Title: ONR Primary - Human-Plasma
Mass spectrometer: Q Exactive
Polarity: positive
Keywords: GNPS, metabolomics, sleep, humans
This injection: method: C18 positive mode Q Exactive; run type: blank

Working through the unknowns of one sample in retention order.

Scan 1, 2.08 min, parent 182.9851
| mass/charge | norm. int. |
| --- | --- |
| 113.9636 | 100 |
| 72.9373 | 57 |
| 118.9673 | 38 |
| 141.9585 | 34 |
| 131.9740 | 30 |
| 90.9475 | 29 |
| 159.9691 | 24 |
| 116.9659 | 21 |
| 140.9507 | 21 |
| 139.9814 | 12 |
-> Reads as inorganic or metal-containing ion.

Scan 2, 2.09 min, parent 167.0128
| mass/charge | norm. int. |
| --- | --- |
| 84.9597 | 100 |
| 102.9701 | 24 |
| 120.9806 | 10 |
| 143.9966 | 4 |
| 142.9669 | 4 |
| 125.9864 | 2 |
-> Reads as calcium adduct ion (CaC5H7N2O2+).

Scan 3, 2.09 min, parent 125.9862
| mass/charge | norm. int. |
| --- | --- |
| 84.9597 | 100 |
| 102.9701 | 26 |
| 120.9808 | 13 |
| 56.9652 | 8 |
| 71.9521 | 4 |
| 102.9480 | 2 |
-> Reads as calcium adduct ion (CaC3H4NO2+).

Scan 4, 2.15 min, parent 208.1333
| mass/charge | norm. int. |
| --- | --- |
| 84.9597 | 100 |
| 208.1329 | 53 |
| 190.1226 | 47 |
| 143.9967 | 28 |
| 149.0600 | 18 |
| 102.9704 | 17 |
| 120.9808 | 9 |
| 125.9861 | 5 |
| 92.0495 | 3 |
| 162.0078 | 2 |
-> Composition C12H18NO2+; not identified further. A better scan would help confirm this. Much of the strong signal is not assigned to this ion.

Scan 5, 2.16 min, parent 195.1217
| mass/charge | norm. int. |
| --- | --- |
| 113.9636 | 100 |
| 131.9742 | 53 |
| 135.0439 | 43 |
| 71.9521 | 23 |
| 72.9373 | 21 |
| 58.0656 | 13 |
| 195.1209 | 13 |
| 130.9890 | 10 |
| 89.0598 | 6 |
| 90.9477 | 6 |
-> Ion formula probably C11H16NO2+. The selected precursor is its M+1 isotope peak.

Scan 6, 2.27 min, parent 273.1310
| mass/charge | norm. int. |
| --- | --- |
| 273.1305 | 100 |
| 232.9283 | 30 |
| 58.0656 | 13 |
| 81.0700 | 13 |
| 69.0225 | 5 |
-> Reads as inorganic or metal-containing ion. A better scan would help confirm this.

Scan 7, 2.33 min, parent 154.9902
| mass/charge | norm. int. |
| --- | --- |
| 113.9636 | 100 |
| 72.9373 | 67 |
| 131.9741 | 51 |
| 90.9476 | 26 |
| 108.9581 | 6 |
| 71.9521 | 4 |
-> Reads as inorganic or metal-containing ion.

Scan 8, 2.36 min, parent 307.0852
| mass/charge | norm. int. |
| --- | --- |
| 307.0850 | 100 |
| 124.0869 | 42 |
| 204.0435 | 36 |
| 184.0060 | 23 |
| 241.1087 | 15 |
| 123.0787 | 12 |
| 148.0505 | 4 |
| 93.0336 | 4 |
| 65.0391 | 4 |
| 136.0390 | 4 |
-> Likely Cc1cc(C)nc(NS(=O)(=O)c2ccc(NC=O)cc2)n1 (C13H14N4O3S, [M+H]+).
Structure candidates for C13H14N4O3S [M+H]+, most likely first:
- Cc1cc(C)nc(NS(=O)(=O)c2ccc(NC=O)cc2)n1 (72%)
- not listed (28%)
Peak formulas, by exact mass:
- 65.0391: C5H5+
- 93.0336: C6H5O+
- 123.0787: C6H9N3+•
- 124.0869: C6H10N3+ (piece *Nc1nc(C)cc(C)n1)
- 136.0390: C7H6NO2+
- 148.0505: C7H6N3O+
- 184.0060: C7H6NO3S+ (piece *S(=O)(=O)c1ccc(NC=O)cc1)
- 204.0435: C6H10N3O3S+
- 241.1087: C13H13N4O+
- 307.0850: C13H15N4O3S+ precursor
